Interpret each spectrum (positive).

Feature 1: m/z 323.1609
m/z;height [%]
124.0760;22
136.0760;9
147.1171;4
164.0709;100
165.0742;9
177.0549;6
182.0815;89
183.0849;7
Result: Best ion formula, uncertain: C16H23N2O5+. Estimated probability 0.51. Eluted at 155 s.
Fragment ions: 182.0815 C9H12NO3+ loss of C7H11NO2 | 177.0549 C10H9O3+ loss of C6H14N2O2 | 164.0709 C9H10NO2+ loss of C7H13NO3 | 147.1171 C11H15+ loss of C5H8N2O5 | 136.0760 C8H10NO+ loss of C8H13NO4 | 124.0760 C7H10NO+ loss of C9H13NO4

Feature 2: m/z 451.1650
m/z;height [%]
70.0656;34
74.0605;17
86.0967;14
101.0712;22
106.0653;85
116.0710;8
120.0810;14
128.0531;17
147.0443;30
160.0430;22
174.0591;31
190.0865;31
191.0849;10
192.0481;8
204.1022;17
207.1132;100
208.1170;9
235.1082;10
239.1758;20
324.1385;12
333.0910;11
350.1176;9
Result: [M+H]+ of C20H26N4O6S; a weak lead is CC(O)C(N)C(=O)NC(C(=O)NC1C(=O)N2C1SC(C)(C)C2C(=O)O)c1ccccc1 or something close to it. Likely class: Peptidomimetics. Estimated probability 0.61. Eluted at 155 s.
Fragment ions: 350.1176 C16H20N3O4S+ loss of C4H7NO2 | 333.0910 C16H17N2O4S+ loss of C4H10N2O2 | 324.1385 C15H22N3O3S+ loss of C5H5NO3 | 239.1758 C13H23N2O2+ | 235.1082 C12H15N2O3+ | 207.1132 C11H15N2O2+ | 204.1022 C12H14NO2+ | 192.0481 C10H10NOS+ | 190.0865 C11H12NO2+ | 174.0591 C7H12NO2S+ | 160.0430 C6H10NO2S+ | 147.0443 C9H7O2+ | 128.0531 C6H10NS+ | 120.0810 C8H10N+ | 116.0710 C5H10NO2+ | 106.0653 C7H8N+ | 101.0712 C4H9N2O+ | 86.0967 C5H12N+ | 74.0605 C3H8NO+ | 70.0656 C4H8N+
Candidates for C20H26N4O6S [M+H]+, with the chance of each: 0.61 CC(O)C(N)C(=O)NC(C(=O)NC1C(=O)N2C1SC(C)(C)C2C(=O)O)c1ccccc1 | 0.39 none of these

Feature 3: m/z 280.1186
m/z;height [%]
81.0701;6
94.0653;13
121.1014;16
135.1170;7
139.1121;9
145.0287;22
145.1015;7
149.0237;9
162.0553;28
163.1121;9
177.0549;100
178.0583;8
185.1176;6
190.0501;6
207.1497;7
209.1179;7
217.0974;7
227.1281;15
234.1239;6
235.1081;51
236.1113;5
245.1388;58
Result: C14H18NO5+; most likely C14H17NO5 as [M+H]+. No structure assigned. A better scan would help confirm this. Estimated probability 0.75. Eluted at 156 s.
Fragment ions: 209.1179 C12H17O3+ loss of C2HNO2 | 190.0501 C10H8NO3+ loss of C4H10O2 | 177.0549 C10H9O3+ loss of C4H9NO2 | 163.1121 C11H15O+ loss of C3H3NO4 | 162.0553 C9H8NO2+ loss of C5H10O3 | 149.0237 C8H5O3+ loss of C6H13NO2 | 145.1015 C11H13+ loss of C3H5NO5 | 145.0287 C9H5O2+ loss of C5H13NO3 | 139.1121 C9H15O+ loss of C5H3NO4 | 135.1170 C10H15+ loss of C4H3NO5 | 121.1014 C9H13+ loss of C5H5NO5 | 94.0653 C6H8N+ loss of C8H10O5 | 81.0701 C6H9+ loss of C8H9NO5

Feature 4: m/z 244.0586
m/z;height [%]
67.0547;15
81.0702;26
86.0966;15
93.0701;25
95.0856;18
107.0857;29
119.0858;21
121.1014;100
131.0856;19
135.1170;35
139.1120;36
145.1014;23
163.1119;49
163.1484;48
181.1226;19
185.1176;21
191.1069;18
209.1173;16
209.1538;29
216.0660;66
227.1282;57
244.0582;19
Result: Composition C11H11NNaO4+; not identified further. Another ion of the same compound would help confirm this. Much of the strong signal is not assigned to this ion. Eluted at 156 s.

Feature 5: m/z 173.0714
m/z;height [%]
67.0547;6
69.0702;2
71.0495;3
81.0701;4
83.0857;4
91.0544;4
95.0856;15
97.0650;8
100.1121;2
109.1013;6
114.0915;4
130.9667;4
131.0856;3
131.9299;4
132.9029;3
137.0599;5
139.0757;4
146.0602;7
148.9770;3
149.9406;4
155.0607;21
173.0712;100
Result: Best ion formula, uncertain: C10H9N2O+. Eluted at 157 s.

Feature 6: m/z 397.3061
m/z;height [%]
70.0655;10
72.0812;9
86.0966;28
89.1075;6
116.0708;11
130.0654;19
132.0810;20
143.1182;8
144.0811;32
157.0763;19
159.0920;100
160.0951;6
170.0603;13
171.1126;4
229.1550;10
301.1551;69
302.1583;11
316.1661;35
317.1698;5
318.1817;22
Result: C22H41N2O4+; most likely C22H40N2O4 as [M+H]+. No structure assigned. A better scan would help confirm this. Estimated probability 0.81. Eluted at 159 s.
Fragment ions: 229.1550 C11H21N2O3+ loss of C11H20O | 171.1126 C8H15N2O2+ | 170.0603 C11H8NO+ | 159.0920 C10H11N2+ | 157.0763 C10H9N2+ | 144.0811 C10H10N+ | 143.1182 C7H15N2O+ | 132.0810 C9H10N+ | 130.0654 C9H8N+ | 116.0708 C5H10NO2+ | 89.1075 C4H13N2+ | 86.0966 C5H12N+ | 72.0812 C4H10N+ | 70.0655 C4H8N+

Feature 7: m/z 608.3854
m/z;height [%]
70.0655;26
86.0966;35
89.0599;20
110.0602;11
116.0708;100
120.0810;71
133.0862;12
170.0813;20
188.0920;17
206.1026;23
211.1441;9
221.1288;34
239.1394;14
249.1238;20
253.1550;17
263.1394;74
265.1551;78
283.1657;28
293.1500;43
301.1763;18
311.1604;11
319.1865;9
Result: Best ion formula, uncertain: C26H58NO14+. A better scan would help confirm this. Eluted at 159 s.

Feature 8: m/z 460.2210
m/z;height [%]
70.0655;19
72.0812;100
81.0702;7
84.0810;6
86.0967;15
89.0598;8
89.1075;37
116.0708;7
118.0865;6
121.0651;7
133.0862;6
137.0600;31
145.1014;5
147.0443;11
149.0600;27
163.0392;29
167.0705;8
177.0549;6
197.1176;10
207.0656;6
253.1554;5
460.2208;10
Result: Best ion formula, uncertain: C25H31N3NaO4+. A better scan would help confirm this. Estimated probability 0.71. Eluted at 160 s.
Fragment ions: 460.2208 precursor | 253.1554 C13H21N2O3+ | 207.0656 C11H11O4+ | 197.1176 C11H17O3+ | 177.0549 C10H9O3+ | 167.0705 C9H11O3+ | 163.0392 C9H7O3+ | 149.0600 C9H9O2+ | 147.0443 C9H7O2+ | 145.1014 C11H13+ | 137.0600 C8H9O2+ | 121.0651 C8H9O+ | 118.0865 C5H12NO2+ | 116.0708 C5H10NO2+ | 89.1075 C4H13N2+ | 86.0967 C5H12N+ | 84.0810 C5H10N+ | 81.0702 C6H9+ | 72.0812 C4H10N+ | 70.0655 C4H8N+

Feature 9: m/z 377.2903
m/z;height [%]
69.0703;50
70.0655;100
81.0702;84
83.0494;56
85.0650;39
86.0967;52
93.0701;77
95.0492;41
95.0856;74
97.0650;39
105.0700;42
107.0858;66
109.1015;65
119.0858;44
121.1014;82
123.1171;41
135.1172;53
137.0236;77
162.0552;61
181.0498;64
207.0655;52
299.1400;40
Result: Fragments with one fitting formula: 135.1172 C10H15+, 123.1171 C9H15+, 121.1014 C9H13+, 119.0858 C9H11+, 109.1015 C8H13+, 107.0858 C8H11+, 105.0700 C8H9+, 97.0650 C6H9O+, 95.0856 C7H11+, 95.0492 C6H7O+, 93.0701 C7H9+, 86.0967 C5H12N+, 85.0650 C5H9O+, 83.0494 C5H7O+, 81.0702 C6H9+, 70.0655 C4H8N+, 69.0703 C5H9+. Possible markers: 86.0967 (leucine or isoleucine immonium), 70.0655 (proline immonium). Eluted at 160 s.

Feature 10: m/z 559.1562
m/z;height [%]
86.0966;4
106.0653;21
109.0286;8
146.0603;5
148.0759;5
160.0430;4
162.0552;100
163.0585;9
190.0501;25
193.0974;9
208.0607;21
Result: Fragments with one fitting formula: 109.0286 C6H5O2+, 106.0653 C7H8N+. Eluted at 160 s.

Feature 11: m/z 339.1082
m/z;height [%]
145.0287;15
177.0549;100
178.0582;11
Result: C16H19O8+; most likely C16H18O8 as [M+H]+. No structure assigned. A better scan would help confirm this. Estimated probability 0.82. Eluted at 161 s.
Fragment ions: 177.0549 C10H9O3+ loss of C6H10O5 | 145.0287 C9H5O2+ loss of C7H14O6

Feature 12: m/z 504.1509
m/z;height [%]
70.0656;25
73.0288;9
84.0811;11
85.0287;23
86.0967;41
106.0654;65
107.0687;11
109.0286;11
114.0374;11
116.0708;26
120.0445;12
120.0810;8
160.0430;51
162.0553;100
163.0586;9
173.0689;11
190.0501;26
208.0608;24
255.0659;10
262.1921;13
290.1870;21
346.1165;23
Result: Best ion formula, uncertain: C24H26NO11+. A better scan would help confirm this. Estimated probability 0.79. Eluted at 161 s.
Fragment ions: 255.0659 C15H11O4+ | 208.0608 C10H10NO4+ | 190.0501 C10H8NO3+ | 162.0553 C9H8NO2+ | 120.0810 C8H10N+ | 120.0445 C7H6NO+ | 116.0708 C5H10NO2+ | 109.0286 C6H5O2+ | 106.0654 C7H8N+ | 86.0967 C5H12N+ | 85.0287 C4H5O2+ | 84.0811 C5H10N+ | 73.0288 C3H5O2+ | 70.0656 C4H8N+

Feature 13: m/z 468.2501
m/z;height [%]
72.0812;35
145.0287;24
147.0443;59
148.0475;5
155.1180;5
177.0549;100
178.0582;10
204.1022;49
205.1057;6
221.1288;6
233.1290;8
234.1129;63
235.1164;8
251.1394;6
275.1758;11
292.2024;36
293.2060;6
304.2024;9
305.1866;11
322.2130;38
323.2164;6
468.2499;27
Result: [M+H]+ of C26H33N3O5; a weak lead is COc1cc(C=CC(=O)NCCCCN(CCCN)C(=O)C=Cc2ccc(O)cc2)ccc1O or something close to it. Estimated probability 0.53. Eluted at 161 s.
Fragment ions: 468.2499 precursor | 322.2130 C17H28N3O3+ loss of C9H6O2 | 305.1866 C17H25N2O3+ loss of C9H9NO2 | 304.2024 C17H26N3O2+ loss of C9H8O3 | 292.2024 C16H26N3O2+ loss of C10H8O3 | 275.1758 C16H23N2O2+ loss of C10H11NO3 | 251.1394 C13H19N2O3+ | 234.1129 C13H16NO3+ | 233.1290 C13H17N2O2+ | 221.1288 C12H17N2O2+ | 204.1022 C12H14NO2+ | 177.0549 C10H9O3+ | 155.1180 C8H15N2O+ | 147.0443 C9H7O2+ | 145.0287 C9H5O2+ | 72.0812 C4H10N+
Candidates for C26H33N3O5 [M+H]+, with the chance of each: 0.12 COc1cc(C=CC(=O)NCCCCN(CCCN)C(=O)C=Cc2ccc(O)cc2)ccc1O | 0.11 COc1cc(C=CC(=O)NCCCCNCCCNC(=O)C=Cc2ccc(O)cc2)ccc1O | 0.10 COc1cc(C=CC(=O)N(CCCCN)CCCNC(=O)C=Cc2ccc(O)cc2)ccc1O | 0.05 COc1cc(C=CC(=O)NCCCNCCCCNC(=O)C=Cc2ccc(O)cc2)ccc1O | 0.62 none of these

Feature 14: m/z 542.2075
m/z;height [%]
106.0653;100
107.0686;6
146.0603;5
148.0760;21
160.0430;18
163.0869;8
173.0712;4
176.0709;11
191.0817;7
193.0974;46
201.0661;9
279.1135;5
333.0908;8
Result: C26H32N5O6S+; most likely C26H31N5O6S as [M+H]+. No structure assigned. Estimated probability 0.74. Eluted at 162 s.
Fragment ions: 193.0974 C10H13N2O2+ | 191.0817 C10H11N2O2+ | 176.0709 C10H10NO2+ | 173.0712 C10H9N2O+ | 163.0869 C9H11N2O+ | 160.0430 C6H10NO2S+ | 148.0760 C9H10NO+ | 146.0603 C9H8NO+ | 106.0653 C7H8N+

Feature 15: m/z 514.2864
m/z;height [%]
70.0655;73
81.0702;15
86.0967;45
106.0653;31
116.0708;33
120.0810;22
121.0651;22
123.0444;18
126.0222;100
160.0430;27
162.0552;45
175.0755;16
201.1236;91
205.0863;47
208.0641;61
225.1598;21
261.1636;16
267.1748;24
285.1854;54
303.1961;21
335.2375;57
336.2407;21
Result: Fragments with one fitting formula: 123.0444 C7H7O2+, 121.0651 C8H9O+, 120.0810 C8H10N+, 116.0708 C5H10NO2+, 106.0653 C7H8N+, 86.0967 C5H12N+, 81.0702 C6H9+, 70.0655 C4H8N+. Possible markers: 120.0810 (phenylalanine immonium), 86.0967 (leucine or isoleucine immonium), 70.0655 (proline immonium). Eluted at 163 s.

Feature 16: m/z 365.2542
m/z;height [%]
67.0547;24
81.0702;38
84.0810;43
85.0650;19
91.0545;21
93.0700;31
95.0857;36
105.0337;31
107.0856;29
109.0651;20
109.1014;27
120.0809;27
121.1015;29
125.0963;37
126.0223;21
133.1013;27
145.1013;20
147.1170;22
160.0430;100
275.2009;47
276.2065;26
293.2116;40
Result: Fragments with one fitting formula: 147.1170 C11H15+, 145.1013 C11H13+, 133.1013 C10H13+, 125.0963 C8H13O+, 121.1015 C9H13+, 120.0809 C8H10N+, 109.1014 C8H13+, 109.0651 C7H9O+, 107.0856 C8H11+, 95.0857 C7H11+, 93.0700 C7H9+, 91.0545 C7H7+, 85.0650 C5H9O+, 84.0810 C5H10N+, 81.0702 C6H9+, 67.0547 C5H7+. Possible markers: 120.0809 (phenylalanine immonium), 91.0545 (benzyl or tropylium), 84.0810 (lysine or pipecolate immonium). Eluted at 163 s.

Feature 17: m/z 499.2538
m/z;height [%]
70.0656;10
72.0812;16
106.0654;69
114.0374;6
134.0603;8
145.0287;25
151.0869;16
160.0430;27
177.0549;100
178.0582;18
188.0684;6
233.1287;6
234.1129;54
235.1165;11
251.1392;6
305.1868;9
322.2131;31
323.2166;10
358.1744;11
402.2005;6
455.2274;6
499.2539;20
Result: C24H36N4NaO6+; most likely C24H36N4O6 as [M+Na]+. No structure assigned. A better scan would help confirm this. Estimated probability 0.86. Eluted at 164 s.
Fragment ions: 499.2539 precursor | 455.2274 C22H32N4NaO5+ loss of C2H4O | 402.2005 C19H29N3NaO5+ loss of C5H7NO | 358.1744 C17H25N3NaO4+ loss of C7H11NO2 | 322.2131 C17H28N3O3+ loss of C7H8NNaO3 | 305.1868 C17H25N2O3+ loss of C7H11N2NaO3 | 251.1392 C13H19N2O3+ | 234.1129 C13H16NO3+ | 233.1287 C13H17N2O2+ | 188.0684 C9H11NNaO2+ | 177.0549 C10H9O3+ | 151.0869 C8H11N2O+ | 145.0287 C9H5O2+ | 134.0603 C8H8NO+ | 106.0654 C7H8N+ | 72.0812 C4H10N+ | 70.0656 C4H8N+
Candidates for C24H36N4O6 [M+Na]+, with the chance of each: 0.07 CCC(C)C(NC(=O)C(N)C(C)O)C(=O)NC(Cc1ccccc1)C(=O)N1CCCC1C(=O)O (in silico) | 0.04 CC(C)CC(NC(=O)C(N)C(C)O)C(=O)NC(Cc1ccccc1)C(=O)N1CCCC1C(=O)O (in silico) | 0.89 none of these

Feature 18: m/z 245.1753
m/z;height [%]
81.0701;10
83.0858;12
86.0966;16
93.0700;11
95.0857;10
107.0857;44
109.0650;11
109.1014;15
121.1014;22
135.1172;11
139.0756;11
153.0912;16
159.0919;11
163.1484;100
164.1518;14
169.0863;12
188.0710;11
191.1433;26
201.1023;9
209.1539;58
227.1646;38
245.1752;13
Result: Mass differences fit H2O to 227.1646, 2 H2O to 209.1539, 3 H2O to 191.1433. Fragments with one fitting formula: 159.0919 C10H11N2+, 109.1014 C8H13+, 95.0857 C7H11+, 86.0966 C5H12N+, 83.0858 C6H11+, 81.0701 C6H9+. Possible markers: 86.0966 (leucine or isoleucine immonium). Eluted at 164 s.

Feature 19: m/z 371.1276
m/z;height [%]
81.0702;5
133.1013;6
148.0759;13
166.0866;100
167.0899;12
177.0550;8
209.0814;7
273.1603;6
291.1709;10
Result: Formula candidates: C16H23N2O6S+ (score 0.73, explains 93%). The first would be C16H22N2O6S as [M+H]+. If C16H23N2O6S+: main product ions: 291.1709 C16H23N2O3+, 273.1603 C16H21N2O2+, 209.0814 C11H13O4+, 177.0550 C10H9O3+, 166.0866 C9H12NO2+, 148.0759 C9H10NO+, 133.1013 C10H13+, 81.0702 C6H9+. Eluted at 164 s.

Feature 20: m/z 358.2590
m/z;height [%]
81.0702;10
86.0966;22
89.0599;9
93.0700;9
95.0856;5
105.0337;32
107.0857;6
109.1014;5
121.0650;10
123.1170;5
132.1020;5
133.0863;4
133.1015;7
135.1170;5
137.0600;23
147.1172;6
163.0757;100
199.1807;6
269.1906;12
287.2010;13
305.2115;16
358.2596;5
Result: Best ion formula, uncertain: C19H36NO5+. Estimated probability 0.89. Eluted at 165 s.
Fragment ions: 358.2596 precursor | 305.2115 C19H29O3+ loss of 2 H2O + NH3 | 287.2010 C19H27O2+ loss of H9NO3 | 269.1906 C19H25O+ loss of H11NO4 | 163.0757 C10H11O2+ loss of C9H25NO3 | 147.1172 C11H15+ | 137.0600 C8H9O2+ | 135.1170 C10H15+ | 133.1015 C10H13+ | 123.1170 C9H15+ | 121.0650 C8H9O+ | 109.1014 C8H13+ | 107.0857 C8H11+ | 105.0337 C7H5O+ | 95.0856 C7H11+ | 93.0700 C7H9+ | 81.0702 C6H9+

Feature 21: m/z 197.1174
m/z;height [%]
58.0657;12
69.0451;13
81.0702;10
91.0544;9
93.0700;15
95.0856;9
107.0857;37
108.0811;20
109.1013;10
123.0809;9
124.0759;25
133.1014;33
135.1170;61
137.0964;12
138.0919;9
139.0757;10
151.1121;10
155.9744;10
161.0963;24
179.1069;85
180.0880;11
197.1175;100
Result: Likely Loliolide, CC1(C)CC(O)CC2(C)OC(=O)C=C12 (C11H16O3, [M+H]+). Likely class: Benzofurans. Estimated probability 0.80. Eluted at 165 s.
Fragment ions: 197.1175 precursor | 179.1069 C11H15O2+ loss of H2O | 161.0963 C11H13O+ loss of 2 H2O | 151.1121 C10H15O+ loss of CH2O2 | 139.0757 C8H11O2+ loss of C3H6O | 137.0964 C9H13O+ loss of C2H4O2 | 135.1170 C10H15+ loss of CH2O3 | 133.1014 C10H13+ loss of CH2O2 + H2O | 123.0809 C8H11O+ loss of C3H6O2 | 109.1013 C8H13+ loss of C3H4O3 | 107.0857 C8H11+ loss of C3H6O3 | 95.0856 C7H11+ loss of C4H6O3 | 93.0700 C7H9+ loss of C4H8O3 | 91.0544 C7H7+ loss of C4H10O3 | 81.0702 C6H9+ loss of C5H8O3
Candidates for C11H16O3 [M+H]+, with the chance of each: 0.80 Loliolide, CC1(C)CC(O)CC2(C)OC(=O)C=C12 | 0.20 none of these

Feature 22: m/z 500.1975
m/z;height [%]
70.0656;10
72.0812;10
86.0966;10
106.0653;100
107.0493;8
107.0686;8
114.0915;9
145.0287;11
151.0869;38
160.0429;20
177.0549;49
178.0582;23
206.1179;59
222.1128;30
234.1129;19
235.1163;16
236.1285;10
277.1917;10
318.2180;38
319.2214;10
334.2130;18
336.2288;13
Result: Fragments with one fitting formula: 151.0869 C8H11N2O+, 114.0915 C6H12NO+, 107.0493 C7H7O+, 106.0653 C7H8N+, 86.0966 C5H12N+, 72.0812 C4H10N+, 70.0656 C4H8N+. Eluted at 166 s.

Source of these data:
Organism: Mus musculus
Acquired on: Q Exactive
Preparation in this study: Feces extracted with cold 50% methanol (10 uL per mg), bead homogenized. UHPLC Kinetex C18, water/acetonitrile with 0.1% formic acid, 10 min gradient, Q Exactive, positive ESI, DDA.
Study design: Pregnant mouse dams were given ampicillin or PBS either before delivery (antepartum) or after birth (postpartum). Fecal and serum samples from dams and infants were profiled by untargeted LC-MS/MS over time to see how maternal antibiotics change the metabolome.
Material: feces
Method: C18 positive mode DDA Q Exactive
Project: Maternal Infant Mouse Antibiotics
Tags: antibiotics, milk
